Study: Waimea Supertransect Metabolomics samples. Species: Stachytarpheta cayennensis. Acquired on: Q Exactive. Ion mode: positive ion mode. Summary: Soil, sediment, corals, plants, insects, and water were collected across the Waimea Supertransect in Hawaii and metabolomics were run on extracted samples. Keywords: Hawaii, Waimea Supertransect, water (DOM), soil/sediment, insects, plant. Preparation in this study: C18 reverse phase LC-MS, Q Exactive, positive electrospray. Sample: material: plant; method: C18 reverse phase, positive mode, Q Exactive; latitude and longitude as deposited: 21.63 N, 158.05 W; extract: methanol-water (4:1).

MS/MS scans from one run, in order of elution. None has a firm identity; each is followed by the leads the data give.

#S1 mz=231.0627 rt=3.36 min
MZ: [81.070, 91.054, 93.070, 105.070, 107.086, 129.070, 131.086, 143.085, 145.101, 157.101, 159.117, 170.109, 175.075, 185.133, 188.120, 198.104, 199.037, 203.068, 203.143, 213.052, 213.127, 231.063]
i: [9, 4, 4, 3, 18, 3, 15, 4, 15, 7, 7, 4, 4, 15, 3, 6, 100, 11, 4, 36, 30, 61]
ion: ["C6H9+", null, null, null, "C8H11+", null, null, null, null, null, null, null, null, null, null, null, "C10H8NaO3+ (CH4O lost)", "C10H12NaO3+ (CO lost)", null, "C11H10NaO3+ (H2O lost)", null, "precursor"]
Annotation: C11H12NaO4+; most likely C11H12O4 as [M+Na]+. No structure assigned.

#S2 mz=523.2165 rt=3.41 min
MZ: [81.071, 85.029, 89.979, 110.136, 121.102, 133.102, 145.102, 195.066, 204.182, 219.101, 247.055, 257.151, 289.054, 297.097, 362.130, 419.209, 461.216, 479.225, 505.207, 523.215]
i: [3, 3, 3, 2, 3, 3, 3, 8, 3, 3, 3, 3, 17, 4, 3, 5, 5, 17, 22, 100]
ion: ["C6H9+", "C4H5O2+", null, null, "C9H13+", "C10H13+", "C11H13+", "C10H11O4+", null, "C13H15O3+", null, "C15H22NaO2+", "C9H14NaO9+", "C14H17O7+", null, "C23H31O7+", "C23H34NaO8+ (CH2O3 lost)", "C23H36NaO9+ (CO2 lost)", "C24H34NaO10+ (H2O lost)", "precursor"]
Annotation: C24H36NaO11+; most likely C24H36O11 as [M+Na]+. No structure assigned.

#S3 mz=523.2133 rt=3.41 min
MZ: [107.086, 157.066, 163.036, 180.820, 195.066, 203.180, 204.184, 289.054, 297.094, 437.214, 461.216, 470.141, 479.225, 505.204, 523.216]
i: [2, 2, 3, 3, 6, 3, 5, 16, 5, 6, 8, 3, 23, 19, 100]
ion: ["C8H11+", "C11H9O+", "C7H8NaO3+", null, "C10H11O4+", "C15H23+", null, "C9H14NaO9+", "C12H18NaO7+", "C21H34NaO8+ (C3H2O3 lost)", "C23H34NaO8+ (CH2O3 lost)", null, "C23H36NaO9+ (CO2 lost)", "C24H34NaO10+ (H2O lost)", "precursor"]
Annotation: C24H36NaO11+; most likely C24H36O11 as [M+Na]+. No structure assigned.
